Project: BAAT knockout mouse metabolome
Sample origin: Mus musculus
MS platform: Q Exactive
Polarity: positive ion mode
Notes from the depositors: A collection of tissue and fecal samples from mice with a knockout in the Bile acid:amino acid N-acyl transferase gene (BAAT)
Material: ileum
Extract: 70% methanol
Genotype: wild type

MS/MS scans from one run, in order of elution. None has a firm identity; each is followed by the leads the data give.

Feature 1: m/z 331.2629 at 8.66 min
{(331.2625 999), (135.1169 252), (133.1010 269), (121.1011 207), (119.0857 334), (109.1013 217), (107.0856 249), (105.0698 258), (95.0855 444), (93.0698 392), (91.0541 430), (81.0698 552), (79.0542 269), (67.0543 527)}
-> Tentatively the lipid FA 22:4;O (C22H36O3, [M+H-H2O]+).
Fragment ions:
331.2625 precursor
135.1169 C10H15+ loss of C12H20O2
133.1010 C10H13+ loss of C12H22O2
121.1011 C9H13+
119.0857 C9H11+
109.1013 C8H13+
107.0856 C8H11+
105.0698 C8H9+
95.0855 C7H11+
93.0698 C7H9+
91.0541 C7H7+
81.0698 C6H9+
79.0542 C6H7+
67.0543 C5H7+

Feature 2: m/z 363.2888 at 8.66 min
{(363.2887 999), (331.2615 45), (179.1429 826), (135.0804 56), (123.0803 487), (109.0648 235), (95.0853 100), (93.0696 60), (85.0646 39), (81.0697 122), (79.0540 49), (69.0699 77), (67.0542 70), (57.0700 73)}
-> [M+H]+ of C23H38O3; a weak lead is methyl 11-(3,4-dimethyl-5-pentylfuran-2-yl)undec-10-enoate, CCCCCc1oc(C=CCCCCCCCCC(=O)OC)c(C)c1C or something close to it. Likely class: Fatty Acyls.
Fragment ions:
363.2887 precursor
179.1429 C12H19O+ loss of C11H20O2
135.0804 C9H11O+
123.0803 C8H11O+
109.0648 C7H9O+
95.0853 C7H11+
93.0696 C7H9+
85.0646 C5H9O+
81.0697 C6H9+
79.0540 C6H7+
69.0699 C5H9+
67.0542 C5H7+
57.0700 C4H9+
Possible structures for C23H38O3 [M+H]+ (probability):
methyl 11-(3,4-dimethyl-5-pentylfuran-2-yl)undec-10-enoate, CCCCCc1oc(C=CCCCCCCCCC(=O)OC)c(C)c1C (57%)
none of these (43%)

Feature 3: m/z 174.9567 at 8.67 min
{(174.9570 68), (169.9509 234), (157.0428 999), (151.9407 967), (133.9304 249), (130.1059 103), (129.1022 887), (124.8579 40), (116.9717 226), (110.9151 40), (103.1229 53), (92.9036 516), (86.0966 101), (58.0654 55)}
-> Reads as inorganic or metal-containing ion. This scan alone may not settle the call.

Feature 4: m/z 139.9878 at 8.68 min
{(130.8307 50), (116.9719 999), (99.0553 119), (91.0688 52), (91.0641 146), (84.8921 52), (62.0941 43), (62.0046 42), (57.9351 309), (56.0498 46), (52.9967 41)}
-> Reads as inorganic or metal-containing ion. This scan alone may not settle the call.

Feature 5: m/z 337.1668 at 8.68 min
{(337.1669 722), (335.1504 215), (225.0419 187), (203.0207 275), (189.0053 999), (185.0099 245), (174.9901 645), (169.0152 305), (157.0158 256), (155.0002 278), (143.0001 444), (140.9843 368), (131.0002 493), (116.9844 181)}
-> Probably not a sample metabolite as such: nickel adduct ion, NiC18H31O2+.

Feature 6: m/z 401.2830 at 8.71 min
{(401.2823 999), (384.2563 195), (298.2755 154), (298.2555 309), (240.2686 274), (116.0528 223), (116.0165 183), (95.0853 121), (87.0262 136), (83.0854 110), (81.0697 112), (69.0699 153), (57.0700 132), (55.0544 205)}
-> Best ion formula, uncertain: C21H41N2O3S+. This scan alone may not settle the call.
Fragment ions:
401.2823 precursor
384.2563 C21H38NO3S+ loss of NH3
298.2555 C18H36NS+ loss of C3H5NO3
240.2686 C16H34N+ loss of C5H7NO3S
116.0528 C5H10NS+
116.0165 C4H6NOS+
95.0853 C7H11+
87.0262 C4H7S+
83.0854 C6H11+
81.0697 C6H9+
69.0699 C5H9+
57.0700 C4H9+
55.0544 C4H7+

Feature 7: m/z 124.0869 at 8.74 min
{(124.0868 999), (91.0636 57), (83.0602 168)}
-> The ion is C6H10N3+. This scan alone may not settle the call.
Fragment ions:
124.0868 precursor
83.0602 C4H7N2+ loss of C2H3N

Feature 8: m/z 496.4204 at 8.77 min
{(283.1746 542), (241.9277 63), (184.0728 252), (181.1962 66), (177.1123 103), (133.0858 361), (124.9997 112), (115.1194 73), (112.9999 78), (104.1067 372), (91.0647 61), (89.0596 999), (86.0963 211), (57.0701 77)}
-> Best ion formula, uncertain: C26H58NO7+. This scan alone may not settle the call.
Fragment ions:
283.1746 C12H27O7+
57.0701 C4H9+

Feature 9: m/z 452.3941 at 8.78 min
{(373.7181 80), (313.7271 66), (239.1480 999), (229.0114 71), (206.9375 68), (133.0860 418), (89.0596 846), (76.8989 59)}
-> Likely CCCCCCCCCCCCCCOCCOCCOCCOCCOCCO or a close isomer (C24H50O6, [M+NH4]+). Likely class: Organooxygen compounds.
Fragment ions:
239.1480 C10H23O6+
Possible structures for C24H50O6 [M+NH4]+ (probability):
CCCCCCCCCCCCCCOCCOCCOCCOCCOCCO (73%)
none of these (27%)

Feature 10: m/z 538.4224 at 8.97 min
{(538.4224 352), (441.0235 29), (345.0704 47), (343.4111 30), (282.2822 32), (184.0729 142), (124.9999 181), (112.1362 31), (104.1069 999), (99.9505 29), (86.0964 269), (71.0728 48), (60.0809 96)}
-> Ion C28H61NO6P+, likely [M+H]+ of C28H60NO6P; structure open. Likely class: Glycerophospholipids.
Fragment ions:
538.4224 precursor
184.0729 C5H15NO4P+
124.9999 C2H6O4P+
104.1069 C5H14NO+
86.0964 C5H12N+
60.0809 C3H10N+

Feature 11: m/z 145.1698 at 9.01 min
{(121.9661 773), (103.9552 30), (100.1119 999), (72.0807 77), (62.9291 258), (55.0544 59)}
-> Ion C8H21N2+, likely [M+H]+ of C8H20N2; structure open. Much of the strong signal is not assigned to this ion.

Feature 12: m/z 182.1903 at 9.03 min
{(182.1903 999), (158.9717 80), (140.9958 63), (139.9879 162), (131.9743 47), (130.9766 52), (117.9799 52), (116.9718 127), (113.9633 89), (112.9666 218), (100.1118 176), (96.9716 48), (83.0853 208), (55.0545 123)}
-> The ion is C12H24N+.

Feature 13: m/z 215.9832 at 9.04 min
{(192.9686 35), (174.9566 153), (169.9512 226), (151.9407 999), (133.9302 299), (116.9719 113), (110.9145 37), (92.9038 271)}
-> Reads as inorganic or metal-containing ion.

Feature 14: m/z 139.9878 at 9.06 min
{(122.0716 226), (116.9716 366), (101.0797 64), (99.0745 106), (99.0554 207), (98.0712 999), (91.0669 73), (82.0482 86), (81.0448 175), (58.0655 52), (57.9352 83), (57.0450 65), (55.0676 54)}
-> Reads as inorganic or metal-containing ion. This scan alone may not settle the call.

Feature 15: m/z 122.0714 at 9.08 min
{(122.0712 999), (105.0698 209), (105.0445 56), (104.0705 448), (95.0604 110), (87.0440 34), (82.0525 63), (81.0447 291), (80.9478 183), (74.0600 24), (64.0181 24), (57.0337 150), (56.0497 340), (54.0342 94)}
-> Losses from the precursor: NH3 to 105.0445, HCN to 95.0604. By mass alone: 105.0698 C8H9+, 105.0445 C6H5N2+, 95.0604 C5H7N2+, 81.0447 C4H5N2+, 64.0181 C4H2N+, 57.0337 C3H5O+, 54.0342 C3H4N+. No confident formula. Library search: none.
